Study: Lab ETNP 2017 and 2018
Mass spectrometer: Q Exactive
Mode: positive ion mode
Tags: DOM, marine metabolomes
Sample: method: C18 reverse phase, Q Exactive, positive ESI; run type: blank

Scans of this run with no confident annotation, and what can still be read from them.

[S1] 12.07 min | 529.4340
- (529.4340,999) precursor
- (247.1782,182) C13H24N2NaO+
- (266.1728,174) C13H25NNaO3+
- (265.1887,7) C13H26N2NaO2+
- (202.1227,7) C13H16NO+
- (248.1611,6)
ID: Likely formula C31H58N2O3 ([M+Na]+, ion C31H58N2NaO3+). This ion alone may not settle the call.

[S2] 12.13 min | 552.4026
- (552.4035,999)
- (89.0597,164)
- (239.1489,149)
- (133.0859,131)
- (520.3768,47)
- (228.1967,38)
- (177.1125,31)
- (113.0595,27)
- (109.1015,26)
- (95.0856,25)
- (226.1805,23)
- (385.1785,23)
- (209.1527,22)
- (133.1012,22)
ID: Neutral losses: CH4O to 520.3768. Tentative formulas, best first: C28H59NO7P+ (score 0.61, explains 84%). The first would be C28H58NO7P as [M+H]+. Assuming C28H59NO7P+: peaks explained: 520.3768 C27H55NO6P+, 228.1967 C13H26NO2+, 226.1805 C13H24NO2+, 133.1012 C10H13+, 113.0595 C6H9O2+, 109.1015 C8H13+, 95.0856 C7H11+. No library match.

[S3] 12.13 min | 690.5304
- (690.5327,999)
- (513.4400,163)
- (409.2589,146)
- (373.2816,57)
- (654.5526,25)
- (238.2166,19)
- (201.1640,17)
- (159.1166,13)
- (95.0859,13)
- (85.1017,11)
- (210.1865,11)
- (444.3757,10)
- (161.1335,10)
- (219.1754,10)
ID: Neutral losses: HCl to 654.5526. Small ions: 159.1166 C12H15+, 95.0859 C7H11+. No formula scored well. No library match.

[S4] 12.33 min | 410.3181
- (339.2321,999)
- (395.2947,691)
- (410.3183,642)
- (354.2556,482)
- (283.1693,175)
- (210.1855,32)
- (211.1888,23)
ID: Neutral losses: C4H8 to 354.2556. Tentative formulas, best first: C24H45NO2P+ (score 0.17, explains 90%). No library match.

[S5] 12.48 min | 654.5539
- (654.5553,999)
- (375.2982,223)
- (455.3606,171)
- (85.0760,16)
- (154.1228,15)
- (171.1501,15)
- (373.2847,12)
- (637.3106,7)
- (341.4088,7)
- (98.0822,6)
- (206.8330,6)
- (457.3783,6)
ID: Small ions: 154.1228 C9H16NO+, 85.0760 C4H9N2+. No formula scored well. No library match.

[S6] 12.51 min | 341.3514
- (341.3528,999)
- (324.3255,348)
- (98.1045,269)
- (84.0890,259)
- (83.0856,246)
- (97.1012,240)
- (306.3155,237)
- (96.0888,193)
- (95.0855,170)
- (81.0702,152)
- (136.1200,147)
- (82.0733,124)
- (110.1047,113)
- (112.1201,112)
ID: Neutral losses: NH3 to 324.3255, H2O + NH3 to 306.3155. Small ions: 97.1012 C7H13+, 95.0855 C7H11+, 83.0856 C6H11+, 81.0702 C6H9+. No formula scored well. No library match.

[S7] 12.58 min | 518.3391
- (363.1719,999) C20H28O4P+
- (307.1101,550) C16H20O4P+
- (251.0472,488) C12H12O4P+
- (419.2329,349)
- (161.1329,142) C12H17+
- (475.2988,135)
- (201.1632,95) C15H21+
- (107.0857,84) C8H11+
- (159.1167,60) C12H15+
- (121.1019,56) C9H13+
- (95.0857,54) C7H11+
- (219.1753,52) C15H23O+
- (93.0702,50) C7H9+
- (119.0856,49) C9H11+
ID: Best ion formula, uncertain: C30H49NO4P+.

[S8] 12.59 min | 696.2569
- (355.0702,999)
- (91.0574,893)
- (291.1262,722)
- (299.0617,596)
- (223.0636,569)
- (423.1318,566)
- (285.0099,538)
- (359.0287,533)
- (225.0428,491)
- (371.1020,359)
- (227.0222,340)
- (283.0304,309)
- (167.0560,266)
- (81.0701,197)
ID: Likely siloxane background ion.

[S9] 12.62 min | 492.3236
- (363.1721,999) C20H28O4P+
- (172.1333,891)
- (154.1227,843) C9H16NO+
- (307.1096,626) C16H20O4P+
- (251.0469,536) C12H12O4P+
- (419.2346,405) C24H36O4P+
- (109.1013,177) C8H13+
- (474.4308,135)
- (475.2968,112) C28H44O4P+
- (95.0854,84) C7H11+
- (137.0959,61) C9H13O+
- (457.4041,58)
- (81.0700,48) C6H9+
- (119.0856,43) C9H11+
ID: Best ion formula, uncertain: C28H47NO4P+. This ion alone may not settle the call.

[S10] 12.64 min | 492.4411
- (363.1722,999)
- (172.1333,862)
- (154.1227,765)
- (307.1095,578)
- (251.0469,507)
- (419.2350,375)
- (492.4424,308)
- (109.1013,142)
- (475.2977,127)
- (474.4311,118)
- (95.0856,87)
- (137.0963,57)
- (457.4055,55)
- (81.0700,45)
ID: Best ion formula, uncertain: C31H58NO3+. This scan alone may not settle the call.

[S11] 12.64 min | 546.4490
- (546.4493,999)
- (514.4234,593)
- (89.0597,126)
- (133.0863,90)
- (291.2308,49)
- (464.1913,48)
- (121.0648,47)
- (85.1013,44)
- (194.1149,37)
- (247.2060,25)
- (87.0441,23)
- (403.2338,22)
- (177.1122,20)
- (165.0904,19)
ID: Neutral losses: CH4O to 514.4234. Small ions: 133.0863 C6H13O3+, 121.0648 C8H9O+, 89.0597 C4H9O2+, 85.1013 C6H13+. Often a marker: 133.0863 (polyethylene glycol unit), 89.0597 (polyethylene glycol unit); isomers are possible. No formula scored well. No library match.

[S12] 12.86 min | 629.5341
- (629.5347,999) precursor
- (292.1997,722) C14H27N3NaO2+
- (249.1939,172) C13H26N2NaO+
- (569.5018,84) C35H66N2NaO2+
ID: Best ion formula, uncertain: C36H70N4NaO3+.
